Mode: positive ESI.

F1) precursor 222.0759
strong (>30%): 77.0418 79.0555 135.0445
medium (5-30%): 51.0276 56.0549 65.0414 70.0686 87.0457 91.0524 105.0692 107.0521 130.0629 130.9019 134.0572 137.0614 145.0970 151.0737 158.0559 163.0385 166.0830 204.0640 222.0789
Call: Best ion formula, uncertain: C11H12NO4+. A better scan would help confirm this. Eluted at 5.3 min.

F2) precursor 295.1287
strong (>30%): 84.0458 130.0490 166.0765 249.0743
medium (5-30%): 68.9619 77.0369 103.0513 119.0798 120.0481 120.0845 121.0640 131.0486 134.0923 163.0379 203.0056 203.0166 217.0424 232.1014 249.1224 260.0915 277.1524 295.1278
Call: Best ion formula, uncertain: C14H19N2O5+. The call may need more than this one scan. Eluted at 5.3 min.

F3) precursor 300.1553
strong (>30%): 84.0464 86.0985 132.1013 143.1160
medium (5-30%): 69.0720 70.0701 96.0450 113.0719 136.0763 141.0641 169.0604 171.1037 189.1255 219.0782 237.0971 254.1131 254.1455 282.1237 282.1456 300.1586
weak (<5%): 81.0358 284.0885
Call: Best ion formula, uncertain: C13H22N3O5+. The call may need more than this one scan. Much of the strong signal is not assigned to this ion. Eluted at 5.3 min.

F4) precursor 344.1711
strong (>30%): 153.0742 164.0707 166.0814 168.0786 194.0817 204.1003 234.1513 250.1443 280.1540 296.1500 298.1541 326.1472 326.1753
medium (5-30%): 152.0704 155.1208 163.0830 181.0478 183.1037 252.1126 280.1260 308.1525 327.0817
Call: Losses from the precursor: 2 H2O to 308.1525. Eluted at 5.3 min.

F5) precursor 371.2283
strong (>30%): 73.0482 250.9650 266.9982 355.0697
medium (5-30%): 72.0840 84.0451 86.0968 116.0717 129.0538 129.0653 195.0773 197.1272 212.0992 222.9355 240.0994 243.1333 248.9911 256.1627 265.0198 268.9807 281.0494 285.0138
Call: Fragments with one fitting formula: 116.0717 C5H10NO2+, 86.0968 C5H12N+, 84.0451 C4H6NO+. Possible markers: 86.0968 (leucine or isoleucine immonium), 84.0451 (glutamate or glutamine fragment). Eluted at 5.3 min.

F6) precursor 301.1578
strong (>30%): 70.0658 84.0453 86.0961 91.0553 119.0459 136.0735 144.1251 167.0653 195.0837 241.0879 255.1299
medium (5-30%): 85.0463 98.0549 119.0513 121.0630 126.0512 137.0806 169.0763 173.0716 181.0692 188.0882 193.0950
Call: Fragments with one fitting formula: 91.0553 C7H7+, 86.0961 C5H12N+, 84.0453 C4H6NO+, 70.0658 C4H8N+. Possible markers: 91.0553 (benzyl or tropylium), 86.0961 (leucine or isoleucine immonium), 84.0453 (glutamate or glutamine fragment). Eluted at 5.3 min.

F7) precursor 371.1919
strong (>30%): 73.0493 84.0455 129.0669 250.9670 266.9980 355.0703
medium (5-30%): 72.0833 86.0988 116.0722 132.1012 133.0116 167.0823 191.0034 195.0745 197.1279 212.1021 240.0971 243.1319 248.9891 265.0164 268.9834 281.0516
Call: Fragments with one fitting formula: 84.0455 C4H6NO+. Possible markers: 84.0455 (glutamate or glutamine fragment). Eluted at 5.3 min.

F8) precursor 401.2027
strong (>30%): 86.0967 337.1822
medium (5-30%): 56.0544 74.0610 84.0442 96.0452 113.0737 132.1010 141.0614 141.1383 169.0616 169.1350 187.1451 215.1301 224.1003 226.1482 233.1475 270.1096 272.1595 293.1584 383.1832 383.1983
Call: C17H29N4O7+; most likely C17H28N4O7 as [M+H]+. No structure assigned. Eluted at 5.3 min.

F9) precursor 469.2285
strong (>30%): 86.0963 [C5H12N+] 148.0600 [C5H10NO4+] 181.0973 [C9H13N2O2+] 209.0905 261.1419
medium (5-30%): 70.0657 [C4H8N+] 84.0454 [C4H6NO+] 130.0494 [C5H8NO3+] 243.1307 [C6H19N4O6+] 254.0704 276.1712 [C15H22N3O2+] 294.1807 [C15H24N3O3+] 451.2229 [C21H31N4O7+ (H2O lost)] 469.2239
weak (<5%): 102.0545 182.0847 215.1328 254.0945 305.0563 322.1613 322.1769 [C16H24N3O4+]
Call: C21H33N4O8+; most likely C21H32N4O8 as [M+H]+. No structure assigned. Eluted at 5.3 min.
Structure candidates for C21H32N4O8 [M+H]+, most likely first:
CC(C)CC(NC(=O)C1CCCN1C(=O)C1CCC(=O)N1)C(=O)NC(CCC(=O)O)C(=O)O (in silico) (0.08)
CCC(C)C(NC(=O)C1CCCN1C(=O)C1CCC(=O)N1)C(=O)NC(CCC(=O)O)C(=O)O (in silico) (0.03)
other (0.89)

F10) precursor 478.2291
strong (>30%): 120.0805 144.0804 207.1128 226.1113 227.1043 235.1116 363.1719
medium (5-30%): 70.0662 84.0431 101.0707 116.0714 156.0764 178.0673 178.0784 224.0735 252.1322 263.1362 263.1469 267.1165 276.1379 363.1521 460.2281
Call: Fragments with one fitting formula: 116.0714 C5H10NO2+, 101.0707 C4H9N2O+, 70.0662 C4H8N+. Possible markers: 70.0662 (proline immonium). Eluted at 5.3 min.

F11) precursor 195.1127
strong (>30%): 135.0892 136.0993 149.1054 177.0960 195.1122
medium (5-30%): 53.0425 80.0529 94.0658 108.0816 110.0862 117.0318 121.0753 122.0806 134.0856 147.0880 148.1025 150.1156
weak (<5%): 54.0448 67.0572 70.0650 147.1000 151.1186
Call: Best ion formula, uncertain: C10H15N2O2+. The call may need more than this one scan. Eluted at 5.4 min.

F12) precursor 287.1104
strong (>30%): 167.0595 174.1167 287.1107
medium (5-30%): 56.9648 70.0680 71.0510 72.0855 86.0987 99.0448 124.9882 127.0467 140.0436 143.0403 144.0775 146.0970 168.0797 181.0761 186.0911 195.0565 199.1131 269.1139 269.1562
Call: Best ion formula, uncertain: C11H20NaO7+. Another ion of the same compound would help confirm this. Eluted at 5.4 min.

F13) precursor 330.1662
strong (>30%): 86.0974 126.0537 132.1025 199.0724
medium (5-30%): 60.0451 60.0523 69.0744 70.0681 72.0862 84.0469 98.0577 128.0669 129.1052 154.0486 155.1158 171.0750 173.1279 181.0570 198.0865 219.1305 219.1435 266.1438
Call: Fragments with one fitting formula: 86.0974 C5H12N+, 60.0451 C2H6NO+. Possible markers: 86.0974 (leucine or isoleucine immonium). Eluted at 5.4 min.

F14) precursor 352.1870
strong (>30%): 86.0978 123.0421 [C5H5N3O+•] 136.0725 [C3H10N3O3+] 143.1187 [C7H15N2O+] 165.0566 [C12H7N+•] 182.0874
medium (5-30%): 84.0835 91.0499 [C2H7N2O2+] 147.0401 [C4H7N2O4+] 160.0843 161.0858 162.0981 171.1102 177.1021 [C10H13N2O+] 187.0887 190.0830 [C6H12N3O4+] 201.0520 [C7H9N2O5+] 235.1134 239.0693 246.0465 260.0935 [C14H14NO4+ (C3H12N2O lost)] 316.1082
Call: [M+H]+ of C17H25N3O5; a weak lead is Gly-Leu-Tyr, CC(C)CC(NC(=O)CN)C(=O)NC(Cc1ccc(O)cc1)C(=O)O or something close to it. Eluted at 5.4 min.
Structure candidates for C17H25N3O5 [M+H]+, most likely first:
Gly-Leu-Tyr, CC(C)CC(NC(=O)CN)C(=O)NC(Cc1ccc(O)cc1)C(=O)O (0.19)
Leu-Gly-Tyr, CC(C)CC(N)C(=O)NCC(=O)NC(Cc1ccc(O)cc1)C(=O)O (0.06)
Val-Ala-Tyr, CC(NC(=O)C(N)C(C)C)C(=O)NC(Cc1ccc(O)cc1)C(=O)O (0.06)
Gly-Ile-Tyr, CCC(C)C(NC(=O)CN)C(=O)NC(Cc1ccc(O)cc1)C(=O)O (0.04)
other (0.65)

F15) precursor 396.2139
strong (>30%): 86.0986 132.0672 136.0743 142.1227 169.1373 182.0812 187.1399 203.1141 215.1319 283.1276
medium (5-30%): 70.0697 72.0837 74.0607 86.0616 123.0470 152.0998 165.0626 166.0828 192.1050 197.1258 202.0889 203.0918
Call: Best ion formula, uncertain: C19H30N3O6+. A better scan would help confirm this. Eluted at 5.4 min.

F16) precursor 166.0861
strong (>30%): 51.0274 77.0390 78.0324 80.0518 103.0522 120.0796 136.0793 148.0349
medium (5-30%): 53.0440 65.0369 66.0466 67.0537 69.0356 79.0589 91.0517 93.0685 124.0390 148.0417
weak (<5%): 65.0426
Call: Losses from the precursor: C3H6 to 124.0390. Fragments with one fitting formula: 77.0390 C6H5+. Eluted at 5.4 min.

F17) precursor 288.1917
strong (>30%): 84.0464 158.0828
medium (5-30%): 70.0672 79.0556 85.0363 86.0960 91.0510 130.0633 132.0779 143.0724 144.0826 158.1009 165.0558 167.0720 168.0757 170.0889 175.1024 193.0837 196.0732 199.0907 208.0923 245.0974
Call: Best ion formula, uncertain: C13H26N3O4+. The call may need more than this one scan. Eluted at 5.4 min.

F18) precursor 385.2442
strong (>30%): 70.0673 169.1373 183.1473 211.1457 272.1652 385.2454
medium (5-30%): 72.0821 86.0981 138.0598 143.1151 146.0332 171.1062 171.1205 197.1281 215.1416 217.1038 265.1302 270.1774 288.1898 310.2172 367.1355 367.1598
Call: Fragments with one fitting formula: 72.0821 C4H10N+. Eluted at 5.4 min.

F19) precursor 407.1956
strong (>30%): 86.0976 [C5H12N+] 240.1331 263.1421 [C11H23N2O3S+]
medium (5-30%): 69.0710 [C5H9+] 99.0575 127.0500 [C5H7N2O2+] 133.0295 [C8H5O2+] 144.0777 [C5H10N3O2+] 145.0600 [C5H9N2O3+] 150.0571 173.1313 210.1133 [C11H16NO3+] 212.1377 238.1046 [C7H16N3O6+] 258.1375 323.1892 323.2050 353.2147 389.1857 [C16H29N4O5S+ (H2O lost)]
weak (<5%): 164.1011 230.1342 389.2218
Call: C16H31N4O6S+; most likely C16H30N4O6S as [M+H]+. No structure assigned. Eluted at 5.4 min.

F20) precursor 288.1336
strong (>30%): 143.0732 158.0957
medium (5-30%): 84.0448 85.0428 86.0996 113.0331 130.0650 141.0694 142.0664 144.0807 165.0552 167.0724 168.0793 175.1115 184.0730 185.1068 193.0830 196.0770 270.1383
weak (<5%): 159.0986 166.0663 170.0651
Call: The ion is C15H18N3O3+. Eluted at 5.4 min.

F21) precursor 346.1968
strong (>30%): 165.0198 [C8H5O4+] 201.1232 [C9H17N2O3+]
medium (5-30%): 69.0714 72.0808 [C4H10N+] 77.0391 [C6H5+] 86.0975 [C5H12N+] 88.0442 95.0498 [C6H7O+] 96.0826 121.0264 123.0434 141.1027 [C7H13N2O+] 154.0177 156.1041 165.0541 183.1119 208.0635 215.1308 249.1197 254.0697 310.1612 328.1623
Call: C15H28N3O6+; most likely C15H27N3O6 as [M+H]+. No structure assigned. A better scan would help confirm this. Eluted at 5.4 min.
Structure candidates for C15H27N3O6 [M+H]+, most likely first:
Asp-Ile-Val, CCC(C)C(NC(=O)C(N)CC(=O)O)C(=O)NC(C(=O)O)C(C)C (0.13)
Asp-Leu-Val, CC(C)CC(NC(=O)C(N)CC(=O)O)C(=O)NC(C(=O)O)C(C)C (0.11)
other (0.76)

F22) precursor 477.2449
strong (>30%): 235.1183 253.1305 [C11H17N4O3+] 477.2440 [C22H33N6O6+ (precursor)]
medium (5-30%): 70.0668 110.0719 [C5H8N3+] 156.0774 [C6H10N3O2+] 207.1282
weak (<5%): 84.0434 86.0648 86.0996 166.0580 197.1309 235.1461 239.1419 262.0767 280.0883 315.0881 [C17H15O6+] 322.1579 333.1536 [C11H21N6O6+] 334.1512 [C15H20N5O4+] 380.1433 459.2014
Call: C22H33N6O6+; most likely C22H32N6O6 as [M+H]+. No structure assigned. Class: Polypeptides. Eluted at 5.4 min.

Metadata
Source given for the study: vinegar
Instrument: Agilent 5977B,  TripleTOF5600
Material: commercial vinegar
Project: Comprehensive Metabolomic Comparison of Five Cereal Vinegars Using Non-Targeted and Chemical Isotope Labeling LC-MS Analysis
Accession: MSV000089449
